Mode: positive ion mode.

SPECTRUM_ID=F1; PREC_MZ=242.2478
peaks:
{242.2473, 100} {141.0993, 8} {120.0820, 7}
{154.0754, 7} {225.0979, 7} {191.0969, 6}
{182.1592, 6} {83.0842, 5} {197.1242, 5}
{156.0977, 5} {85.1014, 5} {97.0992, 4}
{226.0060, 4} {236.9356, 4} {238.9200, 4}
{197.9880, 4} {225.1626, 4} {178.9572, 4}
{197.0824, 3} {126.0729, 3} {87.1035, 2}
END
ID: The ion is C15H32NO+. A better scan would help confirm this. It comes off at 399 s.

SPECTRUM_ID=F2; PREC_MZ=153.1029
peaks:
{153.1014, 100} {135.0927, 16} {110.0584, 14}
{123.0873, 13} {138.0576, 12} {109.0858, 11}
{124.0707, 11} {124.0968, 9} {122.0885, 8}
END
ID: Ion C8H13N2O+, likely [M+H]+ of C8H12N2O; structure open. It comes off at 341 s.

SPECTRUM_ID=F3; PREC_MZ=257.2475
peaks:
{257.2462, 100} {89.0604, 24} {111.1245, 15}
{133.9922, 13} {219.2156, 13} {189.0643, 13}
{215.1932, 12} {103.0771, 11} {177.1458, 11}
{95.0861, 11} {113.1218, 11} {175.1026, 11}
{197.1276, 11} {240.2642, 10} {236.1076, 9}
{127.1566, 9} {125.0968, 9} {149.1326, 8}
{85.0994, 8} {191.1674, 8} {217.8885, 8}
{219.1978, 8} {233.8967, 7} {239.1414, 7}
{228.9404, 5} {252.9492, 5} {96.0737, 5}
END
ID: Ion formula probably C16H33O2+. It comes off at 403 s.

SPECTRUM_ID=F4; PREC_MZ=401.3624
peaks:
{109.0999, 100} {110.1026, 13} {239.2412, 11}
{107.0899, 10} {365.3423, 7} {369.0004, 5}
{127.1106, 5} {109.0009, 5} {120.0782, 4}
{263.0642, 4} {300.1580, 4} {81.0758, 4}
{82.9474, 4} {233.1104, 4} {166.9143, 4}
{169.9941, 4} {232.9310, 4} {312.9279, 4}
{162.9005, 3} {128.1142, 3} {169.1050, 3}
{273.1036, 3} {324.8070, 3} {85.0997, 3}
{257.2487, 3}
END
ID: Ion formula probably C24H49O4+. It comes off at 421 s.
Peak assignments: m/z 365.3423 C24H45O2+ (2 H2O lost); m/z 127.1106 C8H15O+; m/z 109.0999 C8H13+

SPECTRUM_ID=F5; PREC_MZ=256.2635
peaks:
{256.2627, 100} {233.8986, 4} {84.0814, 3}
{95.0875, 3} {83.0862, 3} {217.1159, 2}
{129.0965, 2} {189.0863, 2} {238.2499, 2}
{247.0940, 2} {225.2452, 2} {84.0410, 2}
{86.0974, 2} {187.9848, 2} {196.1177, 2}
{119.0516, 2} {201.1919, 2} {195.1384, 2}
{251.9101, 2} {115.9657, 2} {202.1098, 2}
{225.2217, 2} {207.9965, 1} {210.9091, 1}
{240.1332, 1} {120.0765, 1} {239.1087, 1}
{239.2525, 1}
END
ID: Ion formula probably C16H34NO+. It comes off at 419 s.

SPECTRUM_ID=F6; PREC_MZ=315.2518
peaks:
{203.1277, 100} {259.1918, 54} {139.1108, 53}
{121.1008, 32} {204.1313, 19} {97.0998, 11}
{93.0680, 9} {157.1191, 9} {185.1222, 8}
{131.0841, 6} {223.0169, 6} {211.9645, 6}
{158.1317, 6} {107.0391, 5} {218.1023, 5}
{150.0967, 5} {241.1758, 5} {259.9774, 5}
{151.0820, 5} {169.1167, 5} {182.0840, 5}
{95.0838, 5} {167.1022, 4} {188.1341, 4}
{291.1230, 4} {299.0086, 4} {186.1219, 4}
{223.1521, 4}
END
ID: Tentatively Dibutyl sebacate, CCCCOC(=O)CCCCCCCCC(=O)OCCCC (C18H34O4, [M+H]+). Likely class: Fatty Acyls. A better scan would help confirm this. It comes off at 379 s.
Possible structures for C18H34O4 [M+H]+ (probability): Dibutyl sebacate, CCCCOC(=O)CCCCCCCCC(=O)OCCCC, p=53%; 10-O-butan-2-yl 1-O-butyl decanedioate, CCCCOC(=O)CCCCCCCCC(=O)OC(C)CC, p=4%; 10-octoxy-10-oxodecanoic acid, CCCCCCCCOC(=O)CCCCCCCCC(=O)O, p=3%; not listed, p=40%
Peak assignments: m/z 241.1758 C14H25O3+ (C4H10O lost); m/z 203.1277 C10H19O4+; m/z 139.1108 C9H15O+; m/z 131.0841 C10H11+; m/z 121.1008 C9H13+; m/z 97.0998 C7H13+; m/z 95.0838 C7H11+; m/z 93.0680 C7H9+

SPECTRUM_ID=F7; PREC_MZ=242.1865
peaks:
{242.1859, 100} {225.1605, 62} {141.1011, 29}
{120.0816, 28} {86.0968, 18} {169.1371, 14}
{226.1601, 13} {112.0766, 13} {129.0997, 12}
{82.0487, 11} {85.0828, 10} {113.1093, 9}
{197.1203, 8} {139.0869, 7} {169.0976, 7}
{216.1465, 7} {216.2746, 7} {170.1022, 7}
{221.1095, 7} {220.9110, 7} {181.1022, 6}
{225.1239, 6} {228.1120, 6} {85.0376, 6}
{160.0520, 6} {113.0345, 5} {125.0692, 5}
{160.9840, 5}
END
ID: Ion formula probably C12H24N3O2+. It comes off at 366 s.
Possible structures for C12H23N3O2 [M+H]+ (probability): 3-(4-aminobutyl)-6-(2-methylpropyl)piperazine-2,5-dione, CC(C)CC1NC(=O)C(CCCCN)NC1=O, p=14%; not listed, p=86%
Peak assignments: m/z 242.1859 C12H24N3O2+ precursor; m/z 225.1605 C12H21N2O2+ (NH3 lost); m/z 169.0976 C8H13N2O2+ (C4H11N lost); m/z 141.1011 C7H13N2O+; m/z 139.0869 C7H11N2O+; m/z 125.0692 C6H9N2O+; m/z 120.0816 C8H10N+; m/z 113.0345 C4H5N2O2+; m/z 112.0766 C6H10NO+; m/z 86.0968 C5H12N+; m/z 85.0376 C3H5N2O+

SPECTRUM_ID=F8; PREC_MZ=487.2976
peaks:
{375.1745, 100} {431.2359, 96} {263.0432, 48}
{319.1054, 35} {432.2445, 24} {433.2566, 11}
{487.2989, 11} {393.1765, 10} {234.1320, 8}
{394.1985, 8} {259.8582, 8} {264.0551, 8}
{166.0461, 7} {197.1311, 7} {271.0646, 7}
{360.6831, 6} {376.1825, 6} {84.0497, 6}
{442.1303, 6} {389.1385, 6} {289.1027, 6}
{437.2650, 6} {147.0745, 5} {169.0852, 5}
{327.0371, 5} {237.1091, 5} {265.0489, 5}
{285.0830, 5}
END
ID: Ion formula probably C29H44O4P+. It comes off at 376 s.
Possible structures for C29H43O4P [M+H]+ (probability): CC(C)(C)c1cc2c(c(C(C)(C)C)c1)OP(=O)(O)Oc1c(cc(C(C)(C)C)cc1C(C)(C)C)C2, p=38%; not listed, p=62%
Peak assignments: m/z 487.2989 C29H44O4P+ precursor; m/z 431.2359 C25H36O4P+ (C4H8 lost); m/z 319.1054 C17H20O4P+; m/z 263.0432 C13H12O4P+; m/z 197.1311 C15H17+

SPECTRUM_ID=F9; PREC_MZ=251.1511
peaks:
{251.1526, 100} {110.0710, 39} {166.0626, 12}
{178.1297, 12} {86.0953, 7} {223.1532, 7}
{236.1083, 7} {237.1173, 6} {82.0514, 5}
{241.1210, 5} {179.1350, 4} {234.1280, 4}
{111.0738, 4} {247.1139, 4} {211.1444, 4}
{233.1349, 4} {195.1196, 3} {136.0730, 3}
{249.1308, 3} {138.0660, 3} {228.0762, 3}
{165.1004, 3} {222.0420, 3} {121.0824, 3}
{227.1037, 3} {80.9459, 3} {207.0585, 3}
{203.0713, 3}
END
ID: Losses from the precursor: CO to 223.1532. Small ions: 86.0953 C5H12N+. No formula scored well. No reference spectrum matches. It comes off at 340 s.

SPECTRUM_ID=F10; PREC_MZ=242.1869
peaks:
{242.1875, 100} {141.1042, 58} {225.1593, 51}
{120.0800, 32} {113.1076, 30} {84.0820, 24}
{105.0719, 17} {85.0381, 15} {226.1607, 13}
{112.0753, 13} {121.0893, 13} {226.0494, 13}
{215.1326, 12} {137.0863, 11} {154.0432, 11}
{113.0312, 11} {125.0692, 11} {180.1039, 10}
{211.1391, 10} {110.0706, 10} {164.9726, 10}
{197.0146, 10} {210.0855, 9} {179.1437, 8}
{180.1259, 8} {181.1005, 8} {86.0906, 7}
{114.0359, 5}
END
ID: Ion formula probably C12H24N3O2+. A better scan would help confirm this. It comes off at 339 s.

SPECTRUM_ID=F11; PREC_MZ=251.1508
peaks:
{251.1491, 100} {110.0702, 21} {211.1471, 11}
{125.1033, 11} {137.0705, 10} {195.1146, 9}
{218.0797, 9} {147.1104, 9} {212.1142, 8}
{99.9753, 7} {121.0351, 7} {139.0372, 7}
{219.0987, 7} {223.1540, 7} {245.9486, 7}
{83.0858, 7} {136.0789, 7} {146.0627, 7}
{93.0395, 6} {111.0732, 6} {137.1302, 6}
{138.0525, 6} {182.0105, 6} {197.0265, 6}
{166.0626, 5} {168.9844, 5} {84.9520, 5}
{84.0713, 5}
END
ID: Ion formula probably C12H19N4O2+. A better scan would help confirm this. It comes off at 372 s.

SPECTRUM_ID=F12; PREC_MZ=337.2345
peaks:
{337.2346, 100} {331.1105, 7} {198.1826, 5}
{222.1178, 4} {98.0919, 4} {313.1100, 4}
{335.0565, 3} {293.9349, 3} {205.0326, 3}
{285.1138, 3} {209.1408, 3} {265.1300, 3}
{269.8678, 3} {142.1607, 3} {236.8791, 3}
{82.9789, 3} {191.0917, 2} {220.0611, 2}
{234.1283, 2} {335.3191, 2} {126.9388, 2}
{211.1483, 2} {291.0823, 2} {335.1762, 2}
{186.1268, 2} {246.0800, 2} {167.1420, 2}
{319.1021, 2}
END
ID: Ion formula probably C18H34NaO4+. Another ion of the same compound would help confirm this. It comes off at 381 s.

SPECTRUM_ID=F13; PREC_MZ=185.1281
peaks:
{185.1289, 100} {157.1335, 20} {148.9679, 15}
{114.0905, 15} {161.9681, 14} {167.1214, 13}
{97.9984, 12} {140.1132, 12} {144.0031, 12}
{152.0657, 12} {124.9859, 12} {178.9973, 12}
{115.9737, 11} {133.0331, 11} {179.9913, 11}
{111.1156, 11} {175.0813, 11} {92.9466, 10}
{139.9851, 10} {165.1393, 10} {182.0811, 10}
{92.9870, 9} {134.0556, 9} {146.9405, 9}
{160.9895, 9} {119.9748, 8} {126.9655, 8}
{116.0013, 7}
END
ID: Ion formula probably C9H17N2O2+. A better scan would help confirm this. It comes off at 348 s.

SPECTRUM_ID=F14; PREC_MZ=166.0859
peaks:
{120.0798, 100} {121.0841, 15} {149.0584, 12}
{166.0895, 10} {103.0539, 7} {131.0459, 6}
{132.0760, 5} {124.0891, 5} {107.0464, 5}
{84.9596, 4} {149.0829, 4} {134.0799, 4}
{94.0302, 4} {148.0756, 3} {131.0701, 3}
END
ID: Likely Phenylalanine, NC(Cc1ccccc1)C(=O)O (C9H11NO2, [M+H]+). Likely class: Carboxylic acids and derivatives. A better scan would help confirm this. It comes off at 419 s.
Possible structures for C9H11NO2 [M+H]+ (probability): Phenylalanine, NC(Cc1ccccc1)C(=O)O, p=84%; not listed, p=16%
Peak assignments: m/z 149.0584 C9H9O2+ (NH3 lost); m/z 120.0798 C8H10N+ phenylalanine immonium; m/z 103.0539 C8H7+ (CH5NO2 lost)

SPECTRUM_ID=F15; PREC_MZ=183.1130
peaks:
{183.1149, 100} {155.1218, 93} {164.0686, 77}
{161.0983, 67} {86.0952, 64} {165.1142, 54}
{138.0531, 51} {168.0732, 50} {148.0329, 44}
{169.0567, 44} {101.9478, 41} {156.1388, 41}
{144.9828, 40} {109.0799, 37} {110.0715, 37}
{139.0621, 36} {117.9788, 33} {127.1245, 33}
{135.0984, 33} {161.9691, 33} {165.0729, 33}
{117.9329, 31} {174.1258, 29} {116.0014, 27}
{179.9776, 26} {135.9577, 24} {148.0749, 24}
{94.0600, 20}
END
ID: Ion formula probably C9H15N2O2+. A better scan would help confirm this. It comes off at 334 s.

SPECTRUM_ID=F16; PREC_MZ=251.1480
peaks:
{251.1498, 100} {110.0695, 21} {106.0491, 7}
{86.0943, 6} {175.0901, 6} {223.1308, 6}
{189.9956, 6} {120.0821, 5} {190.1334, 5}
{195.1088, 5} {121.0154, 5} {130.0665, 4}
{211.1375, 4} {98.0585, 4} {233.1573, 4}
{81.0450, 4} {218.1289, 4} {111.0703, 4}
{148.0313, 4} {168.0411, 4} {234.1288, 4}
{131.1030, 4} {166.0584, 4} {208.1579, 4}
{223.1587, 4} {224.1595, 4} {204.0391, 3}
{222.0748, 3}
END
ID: Ion formula probably C12H19N4O2+. A better scan would help confirm this. It comes off at 429 s.

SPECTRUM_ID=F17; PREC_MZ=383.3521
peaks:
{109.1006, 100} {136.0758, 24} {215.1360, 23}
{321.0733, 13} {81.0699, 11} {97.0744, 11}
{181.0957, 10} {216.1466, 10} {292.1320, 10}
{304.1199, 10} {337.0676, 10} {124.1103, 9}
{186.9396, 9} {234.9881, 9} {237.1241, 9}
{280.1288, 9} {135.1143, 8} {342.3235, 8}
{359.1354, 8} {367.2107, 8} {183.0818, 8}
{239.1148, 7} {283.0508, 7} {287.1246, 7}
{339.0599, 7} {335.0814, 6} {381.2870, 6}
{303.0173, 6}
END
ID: Ion formula probably C24H47O3+. A better scan would help confirm this. It comes off at 421 s.
Peak assignments: m/z 135.1143 C10H15+; m/z 109.1006 C8H13+; m/z 81.0699 C6H9+

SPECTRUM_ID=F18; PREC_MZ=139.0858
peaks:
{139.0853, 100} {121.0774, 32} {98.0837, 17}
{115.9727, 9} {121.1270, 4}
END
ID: The ion is C7H11N2O+. A better scan would help confirm this. It comes off at 427 s.

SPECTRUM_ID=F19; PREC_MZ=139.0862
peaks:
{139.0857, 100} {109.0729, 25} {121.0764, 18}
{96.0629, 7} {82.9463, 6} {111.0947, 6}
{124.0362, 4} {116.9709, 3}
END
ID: The ion is C7H11N2O+. A better scan would help confirm this. It comes off at 363 s.

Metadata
Sample origin: Escherichia coli
Acquired on: maXis 4G
Sample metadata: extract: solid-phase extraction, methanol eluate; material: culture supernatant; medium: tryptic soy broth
Project: AMG Bloom Attack
Accession: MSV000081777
